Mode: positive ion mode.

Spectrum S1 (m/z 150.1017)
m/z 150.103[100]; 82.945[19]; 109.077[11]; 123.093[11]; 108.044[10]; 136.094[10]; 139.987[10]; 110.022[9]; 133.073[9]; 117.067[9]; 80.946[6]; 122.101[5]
The ion is C8H12N3+. A better scan would help confirm this. Retention time: 13.7 min.

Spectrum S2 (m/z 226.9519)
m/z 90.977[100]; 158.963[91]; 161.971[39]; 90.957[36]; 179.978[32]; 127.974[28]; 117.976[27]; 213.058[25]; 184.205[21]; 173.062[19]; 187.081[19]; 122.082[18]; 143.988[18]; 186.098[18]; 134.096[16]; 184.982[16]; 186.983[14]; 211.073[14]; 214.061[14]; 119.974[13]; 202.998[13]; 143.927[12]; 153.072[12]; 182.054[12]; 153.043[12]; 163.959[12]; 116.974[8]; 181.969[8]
Likely inorganic or metal-containing ion. A better scan would help confirm this. (p = 0.78). Retention time: 13.6 min.

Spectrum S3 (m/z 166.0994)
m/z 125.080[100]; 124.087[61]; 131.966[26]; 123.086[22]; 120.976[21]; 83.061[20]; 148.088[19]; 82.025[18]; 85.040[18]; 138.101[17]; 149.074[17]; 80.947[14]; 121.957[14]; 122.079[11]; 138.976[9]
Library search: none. No confident formula. Losses from the precursor: NH3 to 149.074. Low-mass fragments fit 85.040 C3H5N2O+, 83.061 C4H7N2+. Retention time: 13.9 min.

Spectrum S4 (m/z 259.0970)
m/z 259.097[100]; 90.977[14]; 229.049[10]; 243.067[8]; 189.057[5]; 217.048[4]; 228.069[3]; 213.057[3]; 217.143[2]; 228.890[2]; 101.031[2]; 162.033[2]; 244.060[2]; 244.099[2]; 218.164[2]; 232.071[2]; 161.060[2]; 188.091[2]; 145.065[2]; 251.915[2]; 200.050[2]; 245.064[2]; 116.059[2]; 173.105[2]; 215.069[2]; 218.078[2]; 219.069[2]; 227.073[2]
Best ion formula, uncertain: C15H15O4+. Retention time: 13.6 min.

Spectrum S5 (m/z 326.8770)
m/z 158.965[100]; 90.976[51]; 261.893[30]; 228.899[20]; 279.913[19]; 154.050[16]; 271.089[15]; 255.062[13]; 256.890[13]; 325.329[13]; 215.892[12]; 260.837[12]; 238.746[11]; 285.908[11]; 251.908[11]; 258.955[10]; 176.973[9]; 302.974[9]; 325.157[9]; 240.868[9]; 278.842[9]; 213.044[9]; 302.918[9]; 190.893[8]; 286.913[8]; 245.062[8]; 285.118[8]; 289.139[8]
Likely inorganic or metal-containing ion. A better scan would help confirm this. (p = 0.75). Retention time: 14.1 min.

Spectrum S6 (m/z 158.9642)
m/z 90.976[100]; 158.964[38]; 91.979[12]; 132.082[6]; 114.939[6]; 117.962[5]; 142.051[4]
Probably not a sample metabolite as such: salt cluster ion, C2H2O4Na3+. A better scan would help confirm this. (p = 0.95). Retention time: 14.1 min.

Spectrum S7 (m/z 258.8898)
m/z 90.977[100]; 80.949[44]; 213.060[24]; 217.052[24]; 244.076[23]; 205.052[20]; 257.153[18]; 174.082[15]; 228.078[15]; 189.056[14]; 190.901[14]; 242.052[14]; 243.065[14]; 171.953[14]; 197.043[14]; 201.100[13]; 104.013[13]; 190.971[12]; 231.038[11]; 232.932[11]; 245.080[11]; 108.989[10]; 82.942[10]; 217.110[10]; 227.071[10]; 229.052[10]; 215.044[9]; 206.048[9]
Probably not a sample metabolite as such: salt cluster ion, CH5O4Cl2Na3K+. A better scan would help confirm this. (p = 0.94). Retention time: 14.1 min.

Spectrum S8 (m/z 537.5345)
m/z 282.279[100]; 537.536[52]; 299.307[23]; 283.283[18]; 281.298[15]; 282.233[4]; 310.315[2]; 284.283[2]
Tentatively N-[2-(hexadecanoylamino)ethyl]hexadecanamide, CCCCCCCCCCCCCCCC(=O)NCCNC(=O)CCCCCCCCCCCCCCC or a related isomer (C34H68N2O2, [M+H]+). Likely class: Fatty Acyls. (p = 0.68). Retention time: 14.2 min.
Possible structures for C34H68N2O2 [M+H]+ (probability): N-[2-(hexadecanoylamino)ethyl]hexadecanamide, CCCCCCCCCCCCCCCC(=O)NCCNC(=O)CCCCCCCCCCCCCCC: 0.68; none of these: 0.32
Peaks: m/z 281.298 C18H37N2+; m/z 282.279 C18H36NO+; m/z 299.307 C18H39N2O+; m/z 537.536 precursor

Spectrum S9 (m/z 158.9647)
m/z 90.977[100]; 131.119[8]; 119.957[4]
Probably not a sample metabolite as such: salt cluster ion, C2H2O4Na3+. A better scan would help confirm this. (p = 0.95). Retention time: 13.5 min.

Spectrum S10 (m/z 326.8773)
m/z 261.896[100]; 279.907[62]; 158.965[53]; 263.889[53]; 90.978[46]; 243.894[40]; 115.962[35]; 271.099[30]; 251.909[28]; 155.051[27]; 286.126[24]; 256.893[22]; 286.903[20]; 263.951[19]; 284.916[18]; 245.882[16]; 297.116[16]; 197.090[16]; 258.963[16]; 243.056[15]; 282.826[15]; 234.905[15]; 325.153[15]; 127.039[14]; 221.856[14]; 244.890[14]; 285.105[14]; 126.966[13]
Likely inorganic or metal-containing ion. A better scan would help confirm this. (p = 0.52). Retention time: 13.6 min.

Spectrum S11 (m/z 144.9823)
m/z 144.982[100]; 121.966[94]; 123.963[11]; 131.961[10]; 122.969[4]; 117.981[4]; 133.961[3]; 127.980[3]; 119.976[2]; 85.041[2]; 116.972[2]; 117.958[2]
Likely inorganic or metal-containing ion. (p = 0.80). Retention time: 14.0 min.

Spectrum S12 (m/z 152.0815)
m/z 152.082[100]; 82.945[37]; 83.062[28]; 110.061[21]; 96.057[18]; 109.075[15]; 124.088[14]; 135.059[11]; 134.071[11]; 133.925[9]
Ion C7H10N3O+, likely [M+H]+ of C7H9N3O; structure open. (p = 0.87). Retention time: 13.9 min.
Possible structures (probability): 2-amino-6,7-dihydro-5H-cyclopenta[d]pyrimidin-4-ol, Nc1nc(O)c2c(n1)CCC2 as [M+H]+: 0.12; 4-(2-methylpyrazol-3-yl)azetidin-2-one, Cn1nccc1C1CC(=O)N1 as [M+H]+: 0.06; 1-Methyl-L-histidine, Cn1cnc(CC(N)C(=O)O)c1 as [M+H-H2O]+: 0.04; none of these: 0.78
Peaks: m/z 83.062 C4H7N2+ loss of C3H3NO; m/z 109.075 C6H9N2+ loss of HNCO; m/z 110.061 C6H8NO+ loss of CH2N2; m/z 124.088 C6H10N3+ loss of CO; m/z 134.071 C7H8N3+ loss of H2O; m/z 152.082 precursor

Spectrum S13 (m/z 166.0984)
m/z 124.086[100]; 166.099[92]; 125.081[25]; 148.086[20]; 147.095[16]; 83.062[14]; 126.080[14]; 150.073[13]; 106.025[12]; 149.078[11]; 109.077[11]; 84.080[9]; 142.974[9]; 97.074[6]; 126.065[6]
Ion C8H12N3O+, likely [M+H]+ of C8H11N3O; structure open. A better scan would help confirm this. (p = 0.81). Retention time: 13.2 min.
Possible structures for C8H11N3O [M+H]+ (probability): N-(2,5-dimethylpyrimidin-4-yl)acetamide, CC(=O)Nc1nc(C)ncc1C (in silico): 0.07; CC(=O)Nc1cnc(C)nc1C (in silico): 0.03; CC(=O)Nc1nc(C)cnc1C (in silico): 0.03; none of these: 0.87
Peaks: m/z 83.062 C4H7N2+ loss of C4H5NO; m/z 84.080 C5H10N+ loss of C3H2N2O; m/z 109.077 C6H9N2+ loss of C2H3NO; m/z 124.086 C6H10N3+ loss of C2H2O; m/z 148.086 C8H10N3+ loss of H2O; m/z 166.099 precursor

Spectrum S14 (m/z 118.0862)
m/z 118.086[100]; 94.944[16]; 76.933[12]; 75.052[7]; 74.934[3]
Best ion formula, uncertain: C5H12NO2+. Retention time: 13.2 min.

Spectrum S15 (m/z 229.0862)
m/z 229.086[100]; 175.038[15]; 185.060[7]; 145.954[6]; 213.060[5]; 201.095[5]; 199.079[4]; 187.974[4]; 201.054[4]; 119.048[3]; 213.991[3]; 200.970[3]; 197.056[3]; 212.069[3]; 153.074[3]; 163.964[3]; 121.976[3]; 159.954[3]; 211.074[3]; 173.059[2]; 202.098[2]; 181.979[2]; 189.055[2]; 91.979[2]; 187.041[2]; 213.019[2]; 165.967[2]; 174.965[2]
The ion is C14H13O3+. Retention time: 13.5 min.

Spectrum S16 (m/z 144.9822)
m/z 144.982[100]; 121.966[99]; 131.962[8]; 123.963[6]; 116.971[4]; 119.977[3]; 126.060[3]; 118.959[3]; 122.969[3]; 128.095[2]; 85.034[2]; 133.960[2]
Likely inorganic or metal-containing ion. (p = 0.80). Retention time: 13.5 min.

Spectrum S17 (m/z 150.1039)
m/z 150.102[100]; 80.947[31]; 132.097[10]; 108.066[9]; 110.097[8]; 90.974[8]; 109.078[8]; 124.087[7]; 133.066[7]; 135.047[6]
Best ion formula, uncertain: C8H12N3+. A better scan would help confirm this. Retention time: 13.4 min.

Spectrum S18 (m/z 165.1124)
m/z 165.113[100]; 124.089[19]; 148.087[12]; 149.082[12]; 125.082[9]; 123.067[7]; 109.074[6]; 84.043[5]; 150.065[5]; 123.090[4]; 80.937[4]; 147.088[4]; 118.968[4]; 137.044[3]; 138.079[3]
The ion is C8H13N4+. A better scan would help confirm this. Retention time: 14.1 min.

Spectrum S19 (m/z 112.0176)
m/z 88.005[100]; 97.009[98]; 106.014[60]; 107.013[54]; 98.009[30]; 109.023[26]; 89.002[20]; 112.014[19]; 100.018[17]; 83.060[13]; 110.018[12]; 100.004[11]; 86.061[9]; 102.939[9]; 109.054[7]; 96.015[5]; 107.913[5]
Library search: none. No confident formula. Retention time: 13.6 min.

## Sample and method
Sample origin: Citrus sinensis
Acquired on: maXis 4G
Preparation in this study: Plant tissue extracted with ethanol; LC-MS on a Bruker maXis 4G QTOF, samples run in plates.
Genotype: rootstock: Sour Orange
Hlb disease rating: 4.5
Health: Sick
Material: Roots
Strain: Parson Brown
Data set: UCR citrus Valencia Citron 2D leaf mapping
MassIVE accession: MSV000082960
